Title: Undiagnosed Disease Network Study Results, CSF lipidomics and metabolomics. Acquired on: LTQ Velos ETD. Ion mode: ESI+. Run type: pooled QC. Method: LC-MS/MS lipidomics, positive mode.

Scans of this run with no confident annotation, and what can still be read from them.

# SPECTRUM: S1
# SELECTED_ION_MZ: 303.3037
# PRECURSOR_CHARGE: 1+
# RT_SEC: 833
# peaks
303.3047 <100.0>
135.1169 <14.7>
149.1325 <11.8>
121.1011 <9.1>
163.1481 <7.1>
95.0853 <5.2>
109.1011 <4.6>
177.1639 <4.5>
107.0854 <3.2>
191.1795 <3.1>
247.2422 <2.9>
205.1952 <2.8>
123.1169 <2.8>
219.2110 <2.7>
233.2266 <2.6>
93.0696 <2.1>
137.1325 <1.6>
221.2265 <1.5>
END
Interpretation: Ion formula probably C22H39+.
Assigned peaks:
  93.0696 = C7H9+
  95.0853 = C7H11+
  107.0854 = C8H11+
  109.1011 = C8H13+
  121.1011 = C9H13+
  123.1169 = C9H15+
  135.1169 = C10H15+
  137.1325 = C10H17+
  149.1325 = C11H17+
  163.1481 = C12H19+
  177.1639 = C13H21+
  191.1795 = C14H23+
  205.1952 = C15H25+ (loss of C7H14)
  219.2110 = C16H27+ (loss of C6H12)
  221.2265 = C16H29+ (loss of C6H10)
  233.2266 = C17H29+ (loss of C5H10)
  247.2422 = C18H31+ (loss of C4H8)
  303.3047 = precursor

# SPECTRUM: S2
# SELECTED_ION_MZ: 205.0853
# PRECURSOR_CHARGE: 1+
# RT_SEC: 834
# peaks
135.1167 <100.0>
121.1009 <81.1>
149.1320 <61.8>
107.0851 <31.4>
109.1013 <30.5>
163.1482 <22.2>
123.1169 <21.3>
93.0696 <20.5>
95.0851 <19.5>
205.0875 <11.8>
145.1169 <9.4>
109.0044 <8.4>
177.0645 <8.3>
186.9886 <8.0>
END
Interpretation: The ion is C12H13O3+.

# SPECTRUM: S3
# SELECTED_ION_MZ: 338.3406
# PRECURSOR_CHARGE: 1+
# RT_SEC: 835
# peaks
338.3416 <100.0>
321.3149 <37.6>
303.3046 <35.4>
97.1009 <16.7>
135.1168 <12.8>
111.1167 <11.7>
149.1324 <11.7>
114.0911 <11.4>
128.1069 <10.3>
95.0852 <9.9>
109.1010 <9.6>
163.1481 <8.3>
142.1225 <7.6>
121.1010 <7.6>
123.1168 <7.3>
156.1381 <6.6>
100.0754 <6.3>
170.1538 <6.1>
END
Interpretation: Ion formula probably C22H44NO+.
Assigned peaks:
  95.0852 = C7H11+
  97.1009 = C7H13+
  100.0754 = C5H10NO+
  109.1010 = C8H13+
  111.1167 = C8H15+
  114.0911 = C6H12NO+
  121.1010 = C9H13+
  123.1168 = C9H15+
  128.1069 = C7H14NO+
  135.1168 = C10H15+
  142.1225 = C8H16NO+
  149.1324 = C11H17+
  156.1381 = C9H18NO+
  163.1481 = C12H19+
  170.1538 = C10H20NO+
  303.3046 = C22H39+ (loss of H2O + NH3)
  321.3149 = C22H41O+ (loss of NH3)
  338.3416 = precursor

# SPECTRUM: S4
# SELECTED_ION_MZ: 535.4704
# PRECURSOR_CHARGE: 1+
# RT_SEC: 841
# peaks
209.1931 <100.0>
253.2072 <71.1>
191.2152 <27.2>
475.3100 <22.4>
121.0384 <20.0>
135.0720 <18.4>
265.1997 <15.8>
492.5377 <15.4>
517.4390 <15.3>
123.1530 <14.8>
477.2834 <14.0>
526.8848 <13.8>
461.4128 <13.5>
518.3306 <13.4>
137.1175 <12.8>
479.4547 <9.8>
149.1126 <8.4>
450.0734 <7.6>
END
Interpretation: The ion is C34H63O4+. A better scan would help confirm this.

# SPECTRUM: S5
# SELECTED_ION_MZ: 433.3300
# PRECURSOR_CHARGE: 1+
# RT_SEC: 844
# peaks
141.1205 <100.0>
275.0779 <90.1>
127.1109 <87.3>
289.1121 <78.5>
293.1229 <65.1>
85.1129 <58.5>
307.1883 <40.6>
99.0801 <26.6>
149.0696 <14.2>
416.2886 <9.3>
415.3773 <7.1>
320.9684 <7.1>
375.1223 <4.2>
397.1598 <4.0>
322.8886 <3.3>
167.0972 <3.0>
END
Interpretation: Ion formula probably C27H45O4+. A better scan would help confirm this. Much of the strong signal is not assigned to this ion.

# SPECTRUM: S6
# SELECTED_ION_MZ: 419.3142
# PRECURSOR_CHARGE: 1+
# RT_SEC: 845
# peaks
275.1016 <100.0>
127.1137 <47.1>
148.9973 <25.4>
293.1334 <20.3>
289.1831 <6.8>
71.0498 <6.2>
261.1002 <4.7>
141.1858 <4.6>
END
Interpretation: Ion formula probably C26H43O4+. A better scan would help confirm this. Much of the strong signal is not assigned to this ion.

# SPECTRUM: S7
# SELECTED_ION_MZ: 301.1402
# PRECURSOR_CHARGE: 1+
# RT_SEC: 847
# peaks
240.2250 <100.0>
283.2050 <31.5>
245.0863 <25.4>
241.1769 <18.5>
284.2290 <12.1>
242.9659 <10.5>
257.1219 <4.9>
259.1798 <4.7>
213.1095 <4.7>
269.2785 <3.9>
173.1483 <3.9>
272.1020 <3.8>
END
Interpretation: Ion formula probably C16H22NaO4+. This ion alone may not settle the call.

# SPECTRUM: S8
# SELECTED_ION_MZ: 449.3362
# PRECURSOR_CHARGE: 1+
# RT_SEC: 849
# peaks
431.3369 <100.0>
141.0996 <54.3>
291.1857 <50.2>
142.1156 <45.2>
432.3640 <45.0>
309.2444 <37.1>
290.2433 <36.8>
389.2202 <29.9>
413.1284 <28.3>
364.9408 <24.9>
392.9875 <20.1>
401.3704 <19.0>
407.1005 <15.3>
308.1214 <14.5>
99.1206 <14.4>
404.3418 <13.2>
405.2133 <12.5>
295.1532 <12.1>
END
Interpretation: Ion formula probably C26H45N2O4+. A better scan would help confirm this. Much of the strong signal is not assigned to this ion.

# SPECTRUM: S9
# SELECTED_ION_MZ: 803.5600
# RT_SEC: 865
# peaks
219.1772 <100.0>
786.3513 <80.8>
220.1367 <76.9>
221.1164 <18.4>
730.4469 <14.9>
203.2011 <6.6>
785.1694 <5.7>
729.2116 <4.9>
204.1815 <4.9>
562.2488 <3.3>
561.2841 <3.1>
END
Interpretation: Ion formula probably C48H73N4O6+. What was isolated is the M+2 isotope of that ion.

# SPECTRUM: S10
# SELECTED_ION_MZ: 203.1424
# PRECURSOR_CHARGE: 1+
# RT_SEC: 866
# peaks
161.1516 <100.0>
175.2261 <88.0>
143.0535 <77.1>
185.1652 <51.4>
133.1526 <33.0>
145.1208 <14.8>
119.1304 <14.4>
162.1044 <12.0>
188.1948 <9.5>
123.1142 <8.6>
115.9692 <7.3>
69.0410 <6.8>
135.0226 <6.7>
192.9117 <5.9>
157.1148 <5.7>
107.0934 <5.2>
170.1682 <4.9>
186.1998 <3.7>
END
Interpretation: Ion formula probably C14H19O+. A better scan would help confirm this. Much of the strong signal is not assigned to this ion.

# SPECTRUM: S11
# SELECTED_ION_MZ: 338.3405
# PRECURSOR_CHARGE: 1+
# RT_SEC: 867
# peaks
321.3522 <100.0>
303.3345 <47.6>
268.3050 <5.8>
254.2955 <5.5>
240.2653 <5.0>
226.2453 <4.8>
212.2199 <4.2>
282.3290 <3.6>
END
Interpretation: Ion formula probably C22H44NO+. A better scan would help confirm this. Much of the strong signal is not assigned to this ion.

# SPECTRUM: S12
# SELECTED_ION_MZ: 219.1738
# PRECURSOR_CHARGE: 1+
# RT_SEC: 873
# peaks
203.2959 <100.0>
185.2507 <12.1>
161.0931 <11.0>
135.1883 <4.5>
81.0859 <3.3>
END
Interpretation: Ion formula probably C15H23O+. A better scan would help confirm this. Much of the strong signal is not assigned to this ion.

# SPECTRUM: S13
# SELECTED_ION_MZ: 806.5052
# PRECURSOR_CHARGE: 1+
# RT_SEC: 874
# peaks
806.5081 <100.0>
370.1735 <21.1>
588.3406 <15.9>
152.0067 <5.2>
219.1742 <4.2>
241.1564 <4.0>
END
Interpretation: Tentatively CC(C)Cc1cc(Cn2c(=O)n(Cc3cc(CC(C)C)c(O)c(C(C)(C)C)c3)c(=O)n(Cc3cc(CC(C)C)c(O)c(C(C)(C)C)c3)c2=O)cc(C(C)(C)C)c1O or a related isomer (C48H69N3O6, [M+Na]+). Class: Benzene and substituted derivatives.
Assigned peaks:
  152.0067 = C3H3N3NaO3+
  219.1742 = C15H23O+
  806.5081 = precursor
Chance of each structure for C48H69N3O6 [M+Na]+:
  Irganox 3114, CC(C)(C)c1cc(Cn2c(=O)n(Cc3cc(C(C)(C)C)c(O)c(C(C)(C)C)c3)c(=O)n(Cc3cc(C(C)(C)C)c(O)c(C(C)(C)C)c3)c2=O)cc(C(C)(C)C)c1O 0.30
  CC(C)Cc1cc(Cn2c(=O)n(Cc3cc(CC(C)C)c(O)c(C(C)(C)C)c3)c(=O)n(Cc3cc(CC(C)C)c(O)c(C(C)(C)C)c3)c2=O)cc(C(C)(C)C)c1O 0.03
  other 0.67

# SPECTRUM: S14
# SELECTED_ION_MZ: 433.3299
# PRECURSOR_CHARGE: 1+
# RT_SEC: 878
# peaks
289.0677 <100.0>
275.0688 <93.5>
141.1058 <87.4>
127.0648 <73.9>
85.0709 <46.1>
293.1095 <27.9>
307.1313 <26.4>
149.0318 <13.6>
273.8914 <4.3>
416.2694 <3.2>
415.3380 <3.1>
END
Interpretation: Ion formula probably C27H45O4+. A better scan would help confirm this. Much of the strong signal is not assigned to this ion.

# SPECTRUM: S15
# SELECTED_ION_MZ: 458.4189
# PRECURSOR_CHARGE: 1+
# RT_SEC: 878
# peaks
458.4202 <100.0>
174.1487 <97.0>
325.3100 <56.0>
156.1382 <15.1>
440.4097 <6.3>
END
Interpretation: The ion is C27H56NO4+. A better scan would help confirm this.
Assigned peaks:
  156.1382 = C9H18NO+
  174.1487 = C9H20NO2+
  325.3100 = C21H41O2+
  440.4097 = C27H54NO3+ (loss of H2O)
  458.4202 = precursor

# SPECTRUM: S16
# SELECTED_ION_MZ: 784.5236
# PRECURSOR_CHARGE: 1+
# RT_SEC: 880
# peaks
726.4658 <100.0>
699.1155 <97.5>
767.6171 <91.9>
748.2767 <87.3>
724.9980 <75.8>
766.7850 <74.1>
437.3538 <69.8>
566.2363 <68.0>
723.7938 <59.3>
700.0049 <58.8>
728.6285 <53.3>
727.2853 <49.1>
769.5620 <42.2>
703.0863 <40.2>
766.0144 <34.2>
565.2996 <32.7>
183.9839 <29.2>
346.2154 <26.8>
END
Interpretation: Ion formula probably C48H70N3O6+. This ion alone may not settle the call. Much of the strong signal is not assigned to this ion.

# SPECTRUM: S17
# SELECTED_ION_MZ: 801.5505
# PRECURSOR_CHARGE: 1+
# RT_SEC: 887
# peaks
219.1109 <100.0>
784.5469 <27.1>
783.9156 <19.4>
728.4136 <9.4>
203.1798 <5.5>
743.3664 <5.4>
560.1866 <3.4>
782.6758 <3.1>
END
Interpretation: Ion formula probably C48H73N4O6+. This ion alone may not settle the call.
Assigned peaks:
  203.1798 = C15H23+
  219.1109 = C12H15N2O2+

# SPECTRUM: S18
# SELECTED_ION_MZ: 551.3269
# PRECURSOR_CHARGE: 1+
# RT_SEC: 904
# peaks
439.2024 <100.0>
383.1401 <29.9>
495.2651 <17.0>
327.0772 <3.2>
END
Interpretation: Tentatively bis(2,4-ditert-butylphenyl) phenyl phosphate, CC(C)(C)c1ccc(OP(=O)(Oc2ccccc2)Oc2ccc(C(C)(C)C)cc2C(C)(C)C)c(C(C)(C)C)c1 (C34H47O4P, [M+H]+). Class: Organic phosphoric acids and derivatives.
Assigned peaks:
  383.1401 = C22H24O4P+
  439.2024 = C26H32O4P+
  495.2651 = C30H40O4P+ (loss of C4H8)
Chance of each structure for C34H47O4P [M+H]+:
  bis(2,4-ditert-butylphenyl) phenyl phosphate, CC(C)(C)c1ccc(OP(=O)(Oc2ccccc2)Oc2ccc(C(C)(C)C)cc2C(C)(C)C)c(C(C)(C)C)c1 0.55
  other 0.45

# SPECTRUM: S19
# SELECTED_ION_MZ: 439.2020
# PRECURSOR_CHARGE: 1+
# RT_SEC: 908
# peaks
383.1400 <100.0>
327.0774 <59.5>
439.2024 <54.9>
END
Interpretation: C26H32O4P+; most likely C26H31O4P as [M+H]+. No structure assigned.
Assigned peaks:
  327.0774 = C18H16O4P+
  383.1400 = C22H24O4P+ (loss of C4H8)
  439.2024 = precursor
Chance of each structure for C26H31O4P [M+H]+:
  bis(4-tert-butylphenyl) phenyl phosphate, CC(C)(C)c1ccc(OP(=O)(Oc2ccccc2)Oc2ccc(C(C)(C)C)cc2)cc1 0.30
  bis(2-tert-butylphenyl) phenyl phosphate, CC(C)(C)c1ccccc1OP(=O)(Oc1ccccc1)Oc1ccccc1C(C)(C)C 0.12
  (2,4-ditert-butylphenyl) diphenyl phosphate, CC(C)(C)c1ccc(OP(=O)(Oc2ccccc2)Oc2ccccc2)c(C(C)(C)C)c1 0.03
  other 0.55

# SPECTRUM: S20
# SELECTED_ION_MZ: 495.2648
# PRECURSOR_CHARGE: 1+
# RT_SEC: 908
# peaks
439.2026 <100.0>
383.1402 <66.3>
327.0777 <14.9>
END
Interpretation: Tentatively tris(4-tert-butylphenyl) phosphate, CC(C)(C)c1ccc(OP(=O)(Oc2ccc(C(C)(C)C)cc2)Oc2ccc(C(C)(C)C)cc2)cc1 (C30H39O4P, [M+H]+). Class: Organic phosphoric acids and derivatives.
Assigned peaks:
  327.0777 = C18H16O4P+
  383.1402 = C22H24O4P+
  439.2026 = C26H32O4P+ (loss of C4H8)
Chance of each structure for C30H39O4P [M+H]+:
  tris(4-tert-butylphenyl) phosphate, CC(C)(C)c1ccc(OP(=O)(Oc2ccc(C(C)(C)C)cc2)Oc2ccc(C(C)(C)C)cc2)cc1 0.53
  Tris(tert-butylphenyl) phosphate, CC(C)(C)c1ccccc1OP(=O)(Oc1ccccc1C(C)(C)C)Oc1ccccc1C(C)(C)C 0.09
  tris[4-(2-methylpropyl)phenyl] phosphate, CC(C)Cc1ccc(OP(=O)(Oc2ccc(CC(C)C)cc2)Oc2ccc(CC(C)C)cc2)cc1 0.06
  other 0.32

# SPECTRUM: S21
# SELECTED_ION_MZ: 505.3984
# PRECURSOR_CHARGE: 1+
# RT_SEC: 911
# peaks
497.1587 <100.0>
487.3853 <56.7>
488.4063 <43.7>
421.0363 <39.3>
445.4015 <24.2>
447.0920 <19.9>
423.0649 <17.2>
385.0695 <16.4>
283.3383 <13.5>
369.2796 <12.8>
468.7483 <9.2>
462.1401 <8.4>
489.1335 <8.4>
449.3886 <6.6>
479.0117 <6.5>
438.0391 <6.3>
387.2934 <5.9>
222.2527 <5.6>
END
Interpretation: Ion formula probably C30H53N2O4+. A better scan would help confirm this. Much of the strong signal is not assigned to this ion.

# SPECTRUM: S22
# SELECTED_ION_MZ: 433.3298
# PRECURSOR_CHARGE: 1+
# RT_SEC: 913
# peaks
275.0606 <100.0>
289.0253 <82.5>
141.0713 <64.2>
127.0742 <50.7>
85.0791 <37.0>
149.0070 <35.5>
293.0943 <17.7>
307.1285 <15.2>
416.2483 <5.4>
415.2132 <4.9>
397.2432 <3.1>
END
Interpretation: Ion formula probably C27H45O4+. A better scan would help confirm this. Much of the strong signal is not assigned to this ion.

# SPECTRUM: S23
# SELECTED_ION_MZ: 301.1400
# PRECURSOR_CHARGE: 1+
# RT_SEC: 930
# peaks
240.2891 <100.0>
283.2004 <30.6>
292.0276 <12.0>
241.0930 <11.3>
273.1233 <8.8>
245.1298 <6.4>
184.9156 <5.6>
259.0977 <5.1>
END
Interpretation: The ion is C16H22NaO4+. This ion alone may not settle the call.

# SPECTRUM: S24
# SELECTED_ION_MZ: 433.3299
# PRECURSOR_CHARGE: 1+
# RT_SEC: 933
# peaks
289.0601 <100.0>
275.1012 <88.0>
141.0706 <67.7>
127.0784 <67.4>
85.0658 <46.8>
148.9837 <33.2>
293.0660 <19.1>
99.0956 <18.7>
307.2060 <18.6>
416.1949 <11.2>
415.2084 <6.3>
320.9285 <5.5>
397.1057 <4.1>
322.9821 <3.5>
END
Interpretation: Ion formula probably C27H45O4+. A better scan would help confirm this. Much of the strong signal is not assigned to this ion.

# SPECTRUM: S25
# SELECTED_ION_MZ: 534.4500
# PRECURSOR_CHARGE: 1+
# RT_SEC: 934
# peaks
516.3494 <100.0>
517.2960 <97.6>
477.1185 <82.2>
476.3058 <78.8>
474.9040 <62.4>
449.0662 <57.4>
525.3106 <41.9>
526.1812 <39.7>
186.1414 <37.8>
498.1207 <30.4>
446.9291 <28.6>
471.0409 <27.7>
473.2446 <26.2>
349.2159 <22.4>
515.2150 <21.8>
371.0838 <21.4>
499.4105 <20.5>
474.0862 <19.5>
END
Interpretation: Ion formula probably C33H60NO4+. A better scan would help confirm this. Much of the strong signal is not assigned to this ion.
